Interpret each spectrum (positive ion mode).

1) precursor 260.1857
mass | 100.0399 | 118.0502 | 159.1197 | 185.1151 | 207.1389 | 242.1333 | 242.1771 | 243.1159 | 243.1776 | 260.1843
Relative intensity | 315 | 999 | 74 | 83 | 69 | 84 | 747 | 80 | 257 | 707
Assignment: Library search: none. Formula: undetermined. Low-mass fragments fit 118.0502 C4H8NO3+, 100.0399 C4H6NO2+. RT = 3.6 min

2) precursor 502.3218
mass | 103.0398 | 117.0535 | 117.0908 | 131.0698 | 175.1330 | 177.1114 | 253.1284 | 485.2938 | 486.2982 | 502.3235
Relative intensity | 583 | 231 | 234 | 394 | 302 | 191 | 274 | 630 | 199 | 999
label | C4H7O3+ | C5H9O3+ | C6H13O2+ | C6H11O3+ | C9H19O3+ | C8H17O4+ | C10H21O7+ | C22H45O11+ (loss of NH3) | - | precursor
Assignment: Ion formula probably C22H48NO11+. Likely class: Carboxylic acids and derivatives. RT = 3.6 min

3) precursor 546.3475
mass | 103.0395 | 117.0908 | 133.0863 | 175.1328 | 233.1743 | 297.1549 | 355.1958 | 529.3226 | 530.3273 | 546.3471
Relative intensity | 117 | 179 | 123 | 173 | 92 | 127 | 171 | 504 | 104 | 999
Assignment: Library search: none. Formula: undetermined. Neutral losses: NH3 to 529.3226. Low-mass fragments fit 103.0395 C4H7O3+. RT = 3.7 min

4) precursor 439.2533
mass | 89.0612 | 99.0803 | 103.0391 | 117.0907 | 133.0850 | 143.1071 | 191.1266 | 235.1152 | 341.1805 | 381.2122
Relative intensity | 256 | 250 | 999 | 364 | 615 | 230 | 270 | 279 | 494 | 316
label | - | C6H11O+ | C4H7O3+ | C6H13O2+ | C6H13O3+ | C8H15O2+ | C9H19O4+ | - | C14H29O9+ (loss of C6H10O) | C17H33O9+ (loss of C3H6O)
Assignment: Likely formula C20H38O10 ([M+H]+, ion C20H39O10+). RT = 3.7 min

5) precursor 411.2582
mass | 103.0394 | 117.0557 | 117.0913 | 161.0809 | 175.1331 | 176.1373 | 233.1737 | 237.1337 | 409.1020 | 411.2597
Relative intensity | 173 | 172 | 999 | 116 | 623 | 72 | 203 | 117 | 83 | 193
label | C4H7O3+ | C5H9O3+ | C6H13O2+ | C7H13O4+ | C9H19O3+ | - | C12H25O4+ | C10H21O6+ | - | precursor
Assignment: Ion formula probably C19H39O9+. RT = 3.7 min

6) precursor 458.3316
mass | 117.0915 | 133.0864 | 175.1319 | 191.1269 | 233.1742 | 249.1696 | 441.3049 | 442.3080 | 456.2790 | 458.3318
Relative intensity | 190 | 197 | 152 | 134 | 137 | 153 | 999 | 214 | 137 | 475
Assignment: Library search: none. Formula: undetermined. Neutral losses: NH3 to 441.3049. Low-mass fragments fit 133.0864 C6H13O3+, 117.0915 C6H13O2+. Possible markers: 133.0864 (polyethylene glycol unit). RT = 3.7 min

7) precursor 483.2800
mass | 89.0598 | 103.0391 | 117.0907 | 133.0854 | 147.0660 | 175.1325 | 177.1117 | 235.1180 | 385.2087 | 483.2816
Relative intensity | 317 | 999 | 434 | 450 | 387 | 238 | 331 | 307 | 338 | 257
label | C4H9O2+ | C4H7O3+ | C6H13O2+ | C6H13O3+ | C6H11O4+ | C9H19O3+ | C8H17O4+ | C10H19O6+ | C16H33O10+ (loss of C6H10O) | precursor
Assignment: Likely formula C22H42O11 ([M+H]+, ion C22H43O11+). RT = 3.8 min.
Ranked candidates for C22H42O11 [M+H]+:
- CCCCCC(=O)OCCOCCOCCOCCOCCOCCOCCOCC(=O)O: 27%
- CC(=O)OCCOCCOCCOCCOCCOCCOCCOCC(=O)OC(C)(C)C: 3%
- something else: 70%

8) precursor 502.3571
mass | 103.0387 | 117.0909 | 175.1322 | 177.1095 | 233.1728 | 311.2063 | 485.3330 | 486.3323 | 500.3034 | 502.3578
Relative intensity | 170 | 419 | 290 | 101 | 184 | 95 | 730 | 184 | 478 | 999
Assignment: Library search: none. Formula: undetermined. Neutral losses: NH3 to 485.3330. Low-mass fragments fit 103.0387 C4H7O3+. RT = 3.8 min

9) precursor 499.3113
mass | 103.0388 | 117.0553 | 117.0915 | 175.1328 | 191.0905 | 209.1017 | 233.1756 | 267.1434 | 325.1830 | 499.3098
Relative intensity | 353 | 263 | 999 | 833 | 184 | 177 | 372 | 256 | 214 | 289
label | C4H7O3+ | C5H9O3+ | C6H13O2+ | C9H19O3+ | C8H15O5+ | C8H17O6+ | C12H25O4+ | C11H23O7+ | C14H29O8+ | precursor
Assignment: Likely formula C23H46O11 ([M+H]+, ion C23H47O11+). RT = 3.9 min

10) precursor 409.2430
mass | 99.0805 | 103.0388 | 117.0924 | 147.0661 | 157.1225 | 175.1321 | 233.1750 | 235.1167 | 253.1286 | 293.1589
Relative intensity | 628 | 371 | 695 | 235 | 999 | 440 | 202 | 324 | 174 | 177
label | C6H11O+ | C4H7O3+ | - | C6H11O4+ | C9H17O2+ | C9H19O3+ | C12H25O4+ | C10H19O6+ | C10H21O7+ | C13H25O7+
Assignment: Ion formula probably C19H37O9+. RT = 3.9 min

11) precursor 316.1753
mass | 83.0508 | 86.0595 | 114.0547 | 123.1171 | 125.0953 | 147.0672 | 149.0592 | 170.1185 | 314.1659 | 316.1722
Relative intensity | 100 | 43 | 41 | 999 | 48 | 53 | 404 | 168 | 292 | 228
label | - | C4H8NO+ | C5H8NO2+ | C9H15+ | C8H13O+ | - | C9H9O2+ | C9H16NO2+ | - | precursor
Assignment: Ion formula probably C15H26NO6+. This spectrum alone may not be enough to confirm it. RT = 4.0 min

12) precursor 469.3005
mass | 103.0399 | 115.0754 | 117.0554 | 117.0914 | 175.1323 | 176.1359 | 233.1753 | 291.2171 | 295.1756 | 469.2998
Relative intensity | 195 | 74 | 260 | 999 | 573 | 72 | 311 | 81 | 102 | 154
label | C4H7O3+ | C6H11O2+ | C5H9O3+ | C6H13O2+ | C9H19O3+ | - | C12H25O4+ | C15H31O5+ | C13H27O7+ | precursor
Assignment: Likely formula C22H44O10 ([M+H]+, ion C22H45O10+). RT = 4.1 min

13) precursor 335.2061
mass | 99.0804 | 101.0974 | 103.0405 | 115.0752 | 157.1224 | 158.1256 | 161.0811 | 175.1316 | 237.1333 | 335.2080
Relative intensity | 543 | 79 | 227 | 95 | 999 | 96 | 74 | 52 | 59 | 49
label | C6H11O+ | - | - | C6H11O2+ | C9H17O2+ | - | C7H13O4+ | C9H19O3+ | C10H21O6+ (loss of C6H10O) | precursor
Assignment: Likely formula C16H30O7 ([M+H]+, ion C16H31O7+). RT = 4.1 min

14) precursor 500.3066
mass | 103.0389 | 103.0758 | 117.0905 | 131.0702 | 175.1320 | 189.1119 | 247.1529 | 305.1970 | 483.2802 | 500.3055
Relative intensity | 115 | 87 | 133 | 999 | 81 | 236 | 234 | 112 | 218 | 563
label | C4H7O3+ | C5H11O2+ | C6H13O2+ | C6H11O3+ | C9H19O3+ | C9H17O4+ | C12H23O5+ | C15H29O6+ | C22H43O11+ (loss of NH3) | precursor
Assignment: Ion formula probably C22H46NO11+. This spectrum alone may not be enough to confirm it. RT = 4.1 min

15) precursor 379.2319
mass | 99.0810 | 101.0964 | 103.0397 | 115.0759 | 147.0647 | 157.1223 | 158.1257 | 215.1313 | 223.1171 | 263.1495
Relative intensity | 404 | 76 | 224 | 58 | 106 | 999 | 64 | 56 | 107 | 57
label | C6H11O+ | C6H13O+ | C4H7O3+ | C6H11O2+ | C6H11O4+ | C9H17O2+ | - | - | C9H19O6+ | C12H23O6+
Assignment: Likely formula C18H34O8 ([M+H]+, ion C18H35O8+). RT = 4.2 min

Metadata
MS platform: maXis
Study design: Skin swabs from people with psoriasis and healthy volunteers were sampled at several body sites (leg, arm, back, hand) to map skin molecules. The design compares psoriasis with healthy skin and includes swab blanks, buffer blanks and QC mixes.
Sample: run type: blank
Project: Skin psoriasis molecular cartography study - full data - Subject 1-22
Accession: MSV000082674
